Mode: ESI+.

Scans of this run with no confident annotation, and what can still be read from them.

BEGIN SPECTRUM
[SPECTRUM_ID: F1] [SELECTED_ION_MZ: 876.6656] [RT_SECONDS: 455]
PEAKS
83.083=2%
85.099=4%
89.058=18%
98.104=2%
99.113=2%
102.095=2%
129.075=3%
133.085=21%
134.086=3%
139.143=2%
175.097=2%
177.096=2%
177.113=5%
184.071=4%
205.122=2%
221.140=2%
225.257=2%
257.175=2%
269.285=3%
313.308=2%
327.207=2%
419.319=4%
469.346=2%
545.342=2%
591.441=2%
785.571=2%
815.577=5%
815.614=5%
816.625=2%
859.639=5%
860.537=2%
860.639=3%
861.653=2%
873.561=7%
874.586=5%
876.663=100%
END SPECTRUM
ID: Tentative composition C44H94NO15+. This scan alone may not settle the call.

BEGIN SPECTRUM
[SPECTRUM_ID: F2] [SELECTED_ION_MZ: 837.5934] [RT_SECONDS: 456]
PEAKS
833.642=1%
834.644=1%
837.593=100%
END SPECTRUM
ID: Tentative composition C42H86NaO14+. Another ion of the same compound would help confirm this.

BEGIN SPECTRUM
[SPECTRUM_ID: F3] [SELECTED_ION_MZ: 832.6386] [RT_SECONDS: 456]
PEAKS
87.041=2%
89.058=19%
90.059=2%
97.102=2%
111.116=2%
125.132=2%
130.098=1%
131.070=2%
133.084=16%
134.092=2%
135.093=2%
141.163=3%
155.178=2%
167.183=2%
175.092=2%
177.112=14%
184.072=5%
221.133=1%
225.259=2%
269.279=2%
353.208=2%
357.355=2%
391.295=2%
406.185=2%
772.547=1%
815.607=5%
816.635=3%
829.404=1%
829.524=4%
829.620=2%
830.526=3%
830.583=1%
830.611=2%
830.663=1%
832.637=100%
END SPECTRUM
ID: Tentative composition C42H90NO14+. This scan alone may not settle the call.

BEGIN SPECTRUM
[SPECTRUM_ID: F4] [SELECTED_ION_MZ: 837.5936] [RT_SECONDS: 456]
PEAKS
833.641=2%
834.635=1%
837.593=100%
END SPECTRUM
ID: Tentative composition C42H86NaO14+. Another ion of the same compound would help confirm this.

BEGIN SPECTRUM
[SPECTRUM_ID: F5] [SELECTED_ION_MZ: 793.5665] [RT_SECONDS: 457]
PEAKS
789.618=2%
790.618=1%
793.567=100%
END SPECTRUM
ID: Tentative composition C40H82NaO13+. Another ion of the same compound would help confirm this.

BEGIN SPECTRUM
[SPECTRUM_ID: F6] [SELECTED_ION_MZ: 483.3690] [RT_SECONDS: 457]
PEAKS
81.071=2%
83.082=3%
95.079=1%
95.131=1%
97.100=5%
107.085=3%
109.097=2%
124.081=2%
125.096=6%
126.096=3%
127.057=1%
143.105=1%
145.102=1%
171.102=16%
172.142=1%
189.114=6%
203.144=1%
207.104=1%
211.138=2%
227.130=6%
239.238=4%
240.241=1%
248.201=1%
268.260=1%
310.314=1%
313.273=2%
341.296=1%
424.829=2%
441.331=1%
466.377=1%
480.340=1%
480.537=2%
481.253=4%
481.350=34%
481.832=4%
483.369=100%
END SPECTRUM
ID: Tentative composition C28H51O6+. This scan alone may not settle the call.

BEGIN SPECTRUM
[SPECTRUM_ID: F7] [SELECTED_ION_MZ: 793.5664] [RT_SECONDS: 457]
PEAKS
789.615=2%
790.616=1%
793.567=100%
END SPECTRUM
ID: Tentative composition C40H82NaO13+. Another ion of the same compound would help confirm this.

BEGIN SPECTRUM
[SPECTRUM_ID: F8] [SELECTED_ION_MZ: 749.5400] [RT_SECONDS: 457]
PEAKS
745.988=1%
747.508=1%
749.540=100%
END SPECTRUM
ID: Tentative composition C38H78NaO12+. Another ion of the same compound would help confirm this.

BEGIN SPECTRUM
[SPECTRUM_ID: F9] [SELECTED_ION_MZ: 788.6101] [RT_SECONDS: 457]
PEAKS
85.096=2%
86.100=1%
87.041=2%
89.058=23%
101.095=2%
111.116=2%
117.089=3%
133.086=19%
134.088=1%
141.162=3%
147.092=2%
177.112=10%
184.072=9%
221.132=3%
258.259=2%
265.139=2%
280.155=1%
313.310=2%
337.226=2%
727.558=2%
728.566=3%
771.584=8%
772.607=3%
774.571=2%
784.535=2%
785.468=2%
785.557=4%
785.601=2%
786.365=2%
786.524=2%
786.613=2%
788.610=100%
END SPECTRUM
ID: Losses from the precursor: NH3 to 771.584. Low-mass fragments fit 111.116 C8H15+.

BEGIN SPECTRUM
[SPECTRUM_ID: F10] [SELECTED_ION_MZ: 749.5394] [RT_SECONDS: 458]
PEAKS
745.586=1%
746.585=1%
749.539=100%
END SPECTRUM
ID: Tentative composition C38H78NaO12+. Another ion of the same compound would help confirm this.

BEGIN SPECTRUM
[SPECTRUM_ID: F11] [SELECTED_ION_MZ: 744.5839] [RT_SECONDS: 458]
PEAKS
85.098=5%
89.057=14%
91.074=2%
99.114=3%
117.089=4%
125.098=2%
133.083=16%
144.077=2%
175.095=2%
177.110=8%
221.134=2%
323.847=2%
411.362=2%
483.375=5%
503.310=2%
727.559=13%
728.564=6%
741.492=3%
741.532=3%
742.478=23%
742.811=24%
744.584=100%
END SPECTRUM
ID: Tentative composition C38H82NO12+. This scan alone may not settle the call.

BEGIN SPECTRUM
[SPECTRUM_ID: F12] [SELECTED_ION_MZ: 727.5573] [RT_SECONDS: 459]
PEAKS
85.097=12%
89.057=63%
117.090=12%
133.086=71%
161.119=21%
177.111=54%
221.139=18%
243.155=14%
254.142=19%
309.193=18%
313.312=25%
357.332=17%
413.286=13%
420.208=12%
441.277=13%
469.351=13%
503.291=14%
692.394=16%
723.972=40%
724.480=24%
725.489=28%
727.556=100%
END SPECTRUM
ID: Tentative composition C38H79O12+. This scan alone may not settle the call.

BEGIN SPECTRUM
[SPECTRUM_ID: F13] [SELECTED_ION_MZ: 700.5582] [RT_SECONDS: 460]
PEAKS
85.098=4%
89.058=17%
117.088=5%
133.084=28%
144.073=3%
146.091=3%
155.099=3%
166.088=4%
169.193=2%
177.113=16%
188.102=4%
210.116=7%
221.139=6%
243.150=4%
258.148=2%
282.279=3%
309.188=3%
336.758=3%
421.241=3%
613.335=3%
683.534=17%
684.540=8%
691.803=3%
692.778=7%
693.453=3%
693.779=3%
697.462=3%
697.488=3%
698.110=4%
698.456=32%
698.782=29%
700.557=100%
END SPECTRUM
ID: Tentative composition C36H78NO11+. This scan alone may not settle the call.

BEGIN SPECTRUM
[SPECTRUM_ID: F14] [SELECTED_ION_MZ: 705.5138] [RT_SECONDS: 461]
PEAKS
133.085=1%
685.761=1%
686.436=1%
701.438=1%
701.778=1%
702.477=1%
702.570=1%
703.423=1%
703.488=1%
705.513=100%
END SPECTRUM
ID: Tentative composition C37H74N2O8P+. This scan alone may not settle the call.

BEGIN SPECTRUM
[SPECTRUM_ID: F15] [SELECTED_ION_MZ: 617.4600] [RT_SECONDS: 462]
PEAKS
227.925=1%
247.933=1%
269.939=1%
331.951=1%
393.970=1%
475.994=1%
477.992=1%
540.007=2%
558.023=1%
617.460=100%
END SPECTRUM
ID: Tentative composition C32H66NaO9+. Another ion of the same compound would help confirm this.

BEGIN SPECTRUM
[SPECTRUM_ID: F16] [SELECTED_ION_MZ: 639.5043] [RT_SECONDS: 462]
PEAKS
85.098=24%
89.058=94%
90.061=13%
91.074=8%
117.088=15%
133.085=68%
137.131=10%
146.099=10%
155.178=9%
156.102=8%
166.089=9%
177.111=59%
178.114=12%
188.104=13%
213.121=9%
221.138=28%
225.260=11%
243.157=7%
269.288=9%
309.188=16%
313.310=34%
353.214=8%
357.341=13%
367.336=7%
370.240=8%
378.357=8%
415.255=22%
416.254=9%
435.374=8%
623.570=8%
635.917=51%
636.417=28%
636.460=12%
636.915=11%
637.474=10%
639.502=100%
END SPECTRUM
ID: Tentative composition C34H71O10+. This scan alone may not settle the call.
